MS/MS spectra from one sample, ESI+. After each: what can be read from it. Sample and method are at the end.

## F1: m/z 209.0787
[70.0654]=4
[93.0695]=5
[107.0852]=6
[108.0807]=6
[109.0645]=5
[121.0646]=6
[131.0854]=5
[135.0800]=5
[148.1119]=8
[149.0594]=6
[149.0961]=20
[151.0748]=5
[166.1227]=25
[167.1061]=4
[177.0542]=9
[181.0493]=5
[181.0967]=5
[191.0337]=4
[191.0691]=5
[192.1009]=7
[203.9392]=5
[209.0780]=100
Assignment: Losses from the precursor: H2O to 191.0691. Fragments with one fitting formula: 109.0645 C7H9O+, 107.0852 C8H11+, 93.0695 C7H9+, 70.0654 C4H8N+. Commonly read as 70.0654 (proline immonium), though other structures fit. No formula scored well. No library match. Elutes at 42 s.

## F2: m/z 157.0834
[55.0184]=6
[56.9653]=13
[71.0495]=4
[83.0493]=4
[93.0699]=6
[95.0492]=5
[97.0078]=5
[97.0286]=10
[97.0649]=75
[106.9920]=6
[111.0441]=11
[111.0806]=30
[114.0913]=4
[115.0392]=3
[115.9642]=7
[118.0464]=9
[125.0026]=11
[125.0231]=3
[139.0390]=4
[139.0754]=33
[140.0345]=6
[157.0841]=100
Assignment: Best ion formula, uncertain: C6H14NaO3+. The call may need more than this one scan. Elutes at 45 s.

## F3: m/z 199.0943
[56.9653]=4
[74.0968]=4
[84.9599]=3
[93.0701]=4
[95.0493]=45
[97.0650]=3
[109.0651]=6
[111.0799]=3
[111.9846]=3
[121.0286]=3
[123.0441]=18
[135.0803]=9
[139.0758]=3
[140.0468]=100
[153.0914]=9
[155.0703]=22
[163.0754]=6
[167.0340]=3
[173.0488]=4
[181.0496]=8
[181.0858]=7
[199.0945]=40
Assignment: Best ion formula, uncertain: C8H16NaO4+. Another ion of the same compound would help confirm this. Elutes at 55 s.

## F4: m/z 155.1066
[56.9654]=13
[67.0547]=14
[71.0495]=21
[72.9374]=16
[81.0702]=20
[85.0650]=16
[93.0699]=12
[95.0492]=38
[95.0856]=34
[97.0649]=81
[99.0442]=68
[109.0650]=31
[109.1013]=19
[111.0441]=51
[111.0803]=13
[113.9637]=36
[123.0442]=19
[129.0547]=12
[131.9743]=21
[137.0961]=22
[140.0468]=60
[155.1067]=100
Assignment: Likely formula C9H14O2 ([M+H]+, ion C9H15O2+). (p = 0.84). Elutes at 64 s.
Annotated peaks: 67.0547 C5H7+ loss of C4H8O2; 71.0495 C4H7O+ loss of C5H8O; 81.0702 C6H9+ loss of C3H6O2; 85.0650 C5H9O+ loss of C4H6O; 93.0699 C7H9+ loss of C2H6O2; 95.0492 C6H7O+ loss of C3H8O; 95.0856 C7H11+ loss of C2H4O2; 97.0649 C6H9O+ loss of C3H6O; 99.0442 C5H7O2+ loss of C4H8; 109.0650 C7H9O+ loss of C2H6O; 109.1013 C8H13+ loss of CH2O2; 111.0441 C6H7O2+ loss of C3H8; 111.0803 C7H11O+ loss of C2H4O; 137.0961 C9H13O+ loss of H2O; 155.1067 C9H15O2+ (precursor)

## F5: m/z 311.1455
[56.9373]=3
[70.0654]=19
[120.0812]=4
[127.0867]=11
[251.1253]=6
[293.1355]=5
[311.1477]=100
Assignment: Losses from the precursor: H2O to 293.1355, C2H4O2 to 251.1253. Fragments with one fitting formula: 127.0867 C6H11N2O+, 70.0654 C4H8N+. Commonly read as 70.0654 (proline immonium), though other structures fit. Ranked ion formulas (unconfirmed): C12H19N6O4+ 0.50; C11H23N2O8+ 0.18. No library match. Elutes at 64 s.

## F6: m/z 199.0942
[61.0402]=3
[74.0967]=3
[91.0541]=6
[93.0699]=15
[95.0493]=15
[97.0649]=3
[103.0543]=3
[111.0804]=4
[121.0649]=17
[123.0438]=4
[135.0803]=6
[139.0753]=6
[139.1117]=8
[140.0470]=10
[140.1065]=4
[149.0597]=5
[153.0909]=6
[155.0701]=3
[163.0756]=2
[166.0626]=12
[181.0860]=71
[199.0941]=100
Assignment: The ion is C8H16NaO4+. Another ion of the same compound would help confirm this. Elutes at 70 s.

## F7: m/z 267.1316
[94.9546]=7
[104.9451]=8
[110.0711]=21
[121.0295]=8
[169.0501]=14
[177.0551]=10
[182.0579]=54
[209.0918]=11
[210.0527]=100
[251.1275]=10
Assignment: Fragments with one fitting formula: 110.0711 C5H8N3+. Commonly read as 110.0711 (histidine immonium), though other structures fit. No formula scored well. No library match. Elutes at 71 s.

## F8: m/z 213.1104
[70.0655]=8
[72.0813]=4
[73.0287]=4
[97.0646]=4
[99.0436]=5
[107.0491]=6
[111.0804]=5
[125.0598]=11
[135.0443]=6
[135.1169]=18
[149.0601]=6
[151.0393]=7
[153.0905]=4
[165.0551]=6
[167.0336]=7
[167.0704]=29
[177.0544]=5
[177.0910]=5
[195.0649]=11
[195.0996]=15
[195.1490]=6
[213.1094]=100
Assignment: Losses from the precursor: H2O to 195.0996, C2H4O2 to 153.0905. Fragments with one fitting formula: 135.1169 C10H15+, 125.0598 C7H9O2+, 111.0804 C7H11O+, 107.0491 C7H7O+, 99.0436 C5H7O2+, 97.0646 C6H9O+, 73.0287 C3H5O2+, 72.0813 C4H10N+, 70.0655 C4H8N+. Commonly read as 70.0655 (proline immonium), though other structures fit. No formula scored well. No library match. Elutes at 72 s.

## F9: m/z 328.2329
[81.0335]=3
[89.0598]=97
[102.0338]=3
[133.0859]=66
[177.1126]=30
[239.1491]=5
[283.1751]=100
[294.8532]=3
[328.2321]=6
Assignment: Tentatively CCOCCOCCOCCOCCOCCOCCO (C14H30O7, [M+NH4]+). (p = 0.63). Elutes at 73 s.
Candidates for C14H30O7 [M+NH4]+, with the chance of each: CCOCCOCCOCCOCCOCCOCCO (0.63); not listed (0.37)
Annotated peaks: 89.0598 C4H9O2+; 133.0859 C6H13O3+; 177.1126 C8H17O4+; 239.1491 C10H23O6+ loss of C4H11NO; 283.1751 C12H27O7+ loss of C2H7N; 328.2321 C14H34NO7+ (precursor)

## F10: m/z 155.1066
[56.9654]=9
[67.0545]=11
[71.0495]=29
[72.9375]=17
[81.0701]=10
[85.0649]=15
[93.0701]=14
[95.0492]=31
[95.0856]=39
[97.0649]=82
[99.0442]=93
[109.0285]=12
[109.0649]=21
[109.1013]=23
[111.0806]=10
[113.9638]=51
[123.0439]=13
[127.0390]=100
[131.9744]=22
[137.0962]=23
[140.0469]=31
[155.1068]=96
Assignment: Likely formula C9H14O2 ([M+H]+, ion C9H15O2+). (p = 0.86). Elutes at 80 s.
Annotated peaks: 67.0545 C5H7+ loss of C4H8O2; 71.0495 C4H7O+ loss of C5H8O; 81.0701 C6H9+ loss of C3H6O2; 85.0649 C5H9O+ loss of C4H6O; 93.0701 C7H9+ loss of C2H6O2; 95.0492 C6H7O+ loss of C3H8O; 95.0856 C7H11+ loss of C2H4O2; 97.0649 C6H9O+ loss of C3H6O; 99.0442 C5H7O2+ loss of C4H8; 109.0649 C7H9O+ loss of C2H6O; 109.1013 C8H13+ loss of CH2O2; 111.0806 C7H11O+ loss of C2H4O; 137.0962 C9H13O+ loss of H2O; 155.1068 C9H15O2+ (precursor)

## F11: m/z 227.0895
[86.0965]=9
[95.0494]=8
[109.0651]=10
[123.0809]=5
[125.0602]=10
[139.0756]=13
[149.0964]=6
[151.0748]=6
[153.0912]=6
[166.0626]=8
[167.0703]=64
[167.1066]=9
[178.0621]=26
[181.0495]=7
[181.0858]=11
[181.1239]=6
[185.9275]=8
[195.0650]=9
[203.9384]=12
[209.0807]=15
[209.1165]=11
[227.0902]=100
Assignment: No formula scored well. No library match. Elutes at 115 s.

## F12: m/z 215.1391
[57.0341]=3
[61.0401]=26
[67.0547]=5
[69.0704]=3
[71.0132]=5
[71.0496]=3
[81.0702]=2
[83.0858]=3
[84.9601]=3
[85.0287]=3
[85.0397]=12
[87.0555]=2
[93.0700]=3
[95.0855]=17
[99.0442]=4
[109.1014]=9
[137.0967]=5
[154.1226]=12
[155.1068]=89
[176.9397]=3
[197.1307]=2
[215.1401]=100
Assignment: Tentatively Dethiobiotin, CC1NC(=O)NC1CCCCCC(=O)O (C10H18N2O3, [M+H]+). (p = 0.59). Elutes at 126 s.
Candidates for C10H18N2O3 [M+H]+, with the chance of each: Dethiobiotin, CC1NC(=O)NC1CCCCCC(=O)O (0.59); not listed (0.41)
Annotated peaks: 67.0547 C5H7+; 71.0132 C3H3O2+; 85.0397 C3H5N2O+; 95.0855 C7H11+; 99.0442 C5H7O2+; 109.1014 C8H13+; 137.0967 C9H13O+ loss of CH6N2O2; 154.1226 C9H16NO+ loss of CH3NO2; 155.1068 C9H15O2+ loss of CH4N2O; 215.1401 C10H19N2O3+ (precursor)

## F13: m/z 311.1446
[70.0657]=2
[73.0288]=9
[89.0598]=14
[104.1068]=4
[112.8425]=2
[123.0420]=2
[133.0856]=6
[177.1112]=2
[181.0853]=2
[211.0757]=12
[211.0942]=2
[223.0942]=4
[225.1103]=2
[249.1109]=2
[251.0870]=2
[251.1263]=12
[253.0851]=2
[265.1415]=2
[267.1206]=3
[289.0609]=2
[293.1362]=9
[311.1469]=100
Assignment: Fragments with one fitting formula: 133.0856 C6H13O3+, 104.1068 C5H14NO+, 89.0598 C4H9O2+, 73.0288 C3H5O2+, 70.0657 C4H8N+. Commonly read as 133.0856 (polyethylene glycol unit), 104.1068 (choline), 89.0598 (polyethylene glycol unit), though other structures fit. No formula scored well. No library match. Elutes at 134 s.

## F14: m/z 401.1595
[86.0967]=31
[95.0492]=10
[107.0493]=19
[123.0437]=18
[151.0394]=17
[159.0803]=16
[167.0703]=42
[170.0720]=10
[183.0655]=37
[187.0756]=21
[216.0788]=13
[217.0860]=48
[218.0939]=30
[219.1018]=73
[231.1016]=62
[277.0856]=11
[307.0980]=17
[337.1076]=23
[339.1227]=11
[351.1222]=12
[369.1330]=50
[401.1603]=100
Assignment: Losses from the precursor: CH4O to 369.1330. Fragments with one fitting formula: 123.0437 C7H7O2+, 107.0493 C7H7O+, 95.0492 C6H7O+, 86.0967 C5H12N+. Commonly read as 86.0967 (leucine or isoleucine immonium), though other structures fit. No formula scored well. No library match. Elutes at 161 s.

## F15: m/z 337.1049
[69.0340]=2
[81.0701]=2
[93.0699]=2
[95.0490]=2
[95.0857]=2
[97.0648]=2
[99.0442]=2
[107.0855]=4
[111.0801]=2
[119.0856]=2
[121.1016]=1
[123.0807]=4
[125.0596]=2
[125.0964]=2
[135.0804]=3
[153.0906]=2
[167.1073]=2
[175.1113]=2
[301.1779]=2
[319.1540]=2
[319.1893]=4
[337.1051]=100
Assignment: Best ion formula, uncertain: C18H18NaO5+. The call may need more than this one scan. (p = 0.68). Elutes at 195 s.
Annotated peaks: 69.0340 C4H5O+; 81.0701 C6H9+; 93.0699 C7H9+; 95.0490 C6H7O+; 95.0857 C7H11+; 97.0648 C6H9O+; 99.0442 C5H7O2+; 107.0855 C8H11+; 111.0801 C7H11O+; 119.0856 C9H11+; 121.1016 C9H13+; 123.0807 C8H11O+; 125.0596 C7H9O2+; 125.0964 C8H13O+; 135.0804 C9H11O+; 153.0906 C9H13O2+; 167.1073 C10H15O2+; 175.1113 C12H15O+; 337.1051 C18H18NaO5+ (precursor)

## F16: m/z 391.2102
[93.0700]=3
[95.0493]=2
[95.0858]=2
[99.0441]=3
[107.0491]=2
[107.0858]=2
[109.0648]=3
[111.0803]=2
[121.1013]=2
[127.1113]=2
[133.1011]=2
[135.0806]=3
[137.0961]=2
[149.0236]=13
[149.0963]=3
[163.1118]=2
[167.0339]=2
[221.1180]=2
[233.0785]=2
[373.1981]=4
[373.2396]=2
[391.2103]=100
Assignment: Best ion formula, uncertain: C20H32NaO6+. (p = 0.66). Elutes at 216 s.
Annotated peaks: 93.0700 C7H9+; 95.0493 C6H7O+; 95.0858 C7H11+; 99.0441 C5H7O2+; 107.0491 C7H7O+; 107.0858 C8H11+; 109.0648 C7H9O+; 111.0803 C7H11O+; 121.1013 C9H13+; 127.1113 C8H15O+; 133.1011 C10H13+; 135.0806 C9H11O+; 137.0961 C9H13O+; 149.0236 C8H5O3+; 149.0963 C10H13O+; 163.1118 C11H15O+; 167.0339 C8H7O4+; 221.1180 C13H17O3+; 233.0785 C11H14NaO4+; 373.1981 C20H30NaO5+ loss of H2O; 391.2103 C20H32NaO6+ (precursor)

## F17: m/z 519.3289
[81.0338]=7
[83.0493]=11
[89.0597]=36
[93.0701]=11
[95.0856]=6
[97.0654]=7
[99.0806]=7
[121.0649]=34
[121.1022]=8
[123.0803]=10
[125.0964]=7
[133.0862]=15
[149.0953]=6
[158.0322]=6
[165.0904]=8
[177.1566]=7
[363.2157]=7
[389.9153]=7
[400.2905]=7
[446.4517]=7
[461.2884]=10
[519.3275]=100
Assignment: Fragments with one fitting formula: 133.0862 C6H13O3+, 125.0964 C8H13O+, 123.0803 C8H11O+, 121.0649 C8H9O+, 99.0806 C6H11O+, 95.0856 C7H11+, 93.0701 C7H9+, 89.0597 C4H9O2+, 83.0493 C5H7O+, 81.0338 C5H5O+. Commonly read as 133.0862 (polyethylene glycol unit), 89.0597 (polyethylene glycol unit), though other structures fit. No formula scored well. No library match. Elutes at 238 s.

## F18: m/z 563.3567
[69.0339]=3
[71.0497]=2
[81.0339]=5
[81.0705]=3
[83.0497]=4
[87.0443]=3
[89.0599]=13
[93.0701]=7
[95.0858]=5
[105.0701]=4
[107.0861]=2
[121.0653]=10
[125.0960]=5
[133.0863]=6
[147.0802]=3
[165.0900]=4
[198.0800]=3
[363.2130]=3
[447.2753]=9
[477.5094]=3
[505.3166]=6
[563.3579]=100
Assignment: Fragments with one fitting formula: 147.0802 C10H11O+, 133.0863 C6H13O3+, 125.0960 C8H13O+, 121.0653 C8H9O+, 107.0861 C8H11+, 105.0701 C8H9+, 95.0858 C7H11+, 93.0701 C7H9+, 89.0599 C4H9O2+, 87.0443 C4H7O2+, 83.0497 C5H7O+, 81.0339 C5H5O+, 71.0497 C4H7O+, 69.0339 C4H5O+. Commonly read as 133.0863 (polyethylene glycol unit), 89.0599 (polyethylene glycol unit), though other structures fit. No formula scored well. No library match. Elutes at 247 s.

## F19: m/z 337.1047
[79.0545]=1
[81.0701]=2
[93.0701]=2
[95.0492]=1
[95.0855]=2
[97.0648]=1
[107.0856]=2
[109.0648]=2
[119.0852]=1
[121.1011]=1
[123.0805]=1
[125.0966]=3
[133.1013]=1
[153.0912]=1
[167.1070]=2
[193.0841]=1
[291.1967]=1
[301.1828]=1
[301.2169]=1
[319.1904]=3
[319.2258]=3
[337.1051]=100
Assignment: Likely formula C18H18O5 ([M+Na]+, ion C18H18NaO5+). Another ion of the same compound would help confirm this. (p = 0.78). Elutes at 247 s.
Annotated peaks: 79.0545 C6H7+; 81.0701 C6H9+; 93.0701 C7H9+; 95.0492 C6H7O+; 95.0855 C7H11+; 97.0648 C6H9O+; 107.0856 C8H11+; 109.0648 C7H9O+; 119.0852 C9H11+; 121.1011 C9H13+; 123.0805 C8H11O+; 125.0966 C8H13O+; 133.1013 C10H13+; 153.0912 C9H13O2+; 167.1070 C10H15O2+; 337.1051 C18H18NaO5+ (precursor)

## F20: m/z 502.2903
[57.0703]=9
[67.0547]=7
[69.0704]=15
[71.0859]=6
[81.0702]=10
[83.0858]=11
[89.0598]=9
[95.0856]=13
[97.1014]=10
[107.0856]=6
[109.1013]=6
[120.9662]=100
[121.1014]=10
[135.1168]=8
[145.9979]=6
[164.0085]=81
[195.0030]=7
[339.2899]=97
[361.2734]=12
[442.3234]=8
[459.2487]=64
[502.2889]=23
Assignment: The ion is C23H46NNaO7P+. Class: Glycerophospholipids. (p = 1.00). Elutes at 318 s.
Annotated peaks: 57.0703 C4H9+; 67.0547 C5H7+; 69.0704 C5H9+; 71.0859 C5H11+; 81.0702 C6H9+; 83.0858 C6H11+; 89.0598 C4H9O2+; 95.0856 C7H11+; 97.1014 C7H13+; 107.0856 C8H11+; 109.1013 C8H13+; 121.1014 C9H13+; 135.1168 C10H15+; 145.9979 C2H6NNaO3P+; 164.0085 C2H8NNaO4P+; 195.0030 C3H9NaO6P+; 339.2899 C21H39O3+; 459.2487 C21H41NaO7P+ loss of C2H5N; 502.2889 C23H46NNaO7P+ (precursor)

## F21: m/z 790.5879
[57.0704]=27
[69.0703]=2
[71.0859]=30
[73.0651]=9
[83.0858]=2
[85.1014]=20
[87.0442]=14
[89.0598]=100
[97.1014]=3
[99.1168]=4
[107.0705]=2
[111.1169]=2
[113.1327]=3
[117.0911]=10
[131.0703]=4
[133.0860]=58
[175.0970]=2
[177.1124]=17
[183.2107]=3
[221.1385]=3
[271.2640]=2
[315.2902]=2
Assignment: Likely formula C39H80O14 ([M+NH4]+, ion C39H84NO14+). Class: Organooxygen compounds. (p = 0.90). Elutes at 358 s.
Candidates for C39H80O14 [M+NH4]+, with the chance of each: CCCCCCCCCCCCCOCCOCCOCCOCCOCCOCCOCCOCCOCCOCCOCCOCCOCCO (0.26); CC(C)CCCCCCCCCCOCCOCCOCCOCCOCCOCCOCCOCCOCCOCCOCCOCCOCCO (0.05); not listed (0.69)
Annotated peaks: 57.0704 C4H9+; 71.0859 C5H11+; 73.0651 C4H9O+; 85.1014 C6H13+; 87.0442 C4H7O2+; 89.0598 C4H9O2+; 117.0911 C6H13O2+; 131.0703 C6H11O3+; 133.0860 C6H13O3+; 177.1124 C8H17O4+

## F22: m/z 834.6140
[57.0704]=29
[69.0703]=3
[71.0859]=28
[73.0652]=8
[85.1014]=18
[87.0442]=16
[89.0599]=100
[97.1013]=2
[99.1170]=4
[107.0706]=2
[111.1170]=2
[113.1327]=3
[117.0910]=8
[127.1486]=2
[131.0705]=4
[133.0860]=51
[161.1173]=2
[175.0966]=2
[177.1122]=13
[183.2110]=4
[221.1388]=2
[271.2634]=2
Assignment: Likely formula C41H84O15 ([M+NH4]+, ion C41H88NO15+). Class: Organooxygen compounds. (p = 0.83). Elutes at 358 s.
Candidates for C41H84O15 [M+NH4]+, with the chance of each: CCCCCCCCCCCCCOCCOCCOCCOCCOCCOCCOCCOCCOCCOCCOCCOCCOCCOCCO (0.28); CC(C)CCCCCCCCCCOCCOCCOCCOCCOCCOCCOCCOCCOCCOCCOCCOCCOCCOCCO (0.06); not listed (0.66)
Annotated peaks: 57.0704 C4H9+; 71.0859 C5H11+; 73.0652 C4H9O+; 85.1014 C6H13+; 87.0442 C4H7O2+; 89.0599 C4H9O2+; 99.1170 C7H15+; 117.0910 C6H13O2+; 131.0705 C6H11O3+; 133.0860 C6H13O3+; 177.1122 C8H17O4+

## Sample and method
Sample origin: Homo sapiens
MS platform: Q Exactive
Method: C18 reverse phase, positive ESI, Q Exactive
Material: saliva swab
Treatment: bacteriophage therapy with antibiotics
Time: day 12
Extract: methanol-water (4:1)
Clinical group: Staphylococcus aureus device infection
Study: Bacteriophage
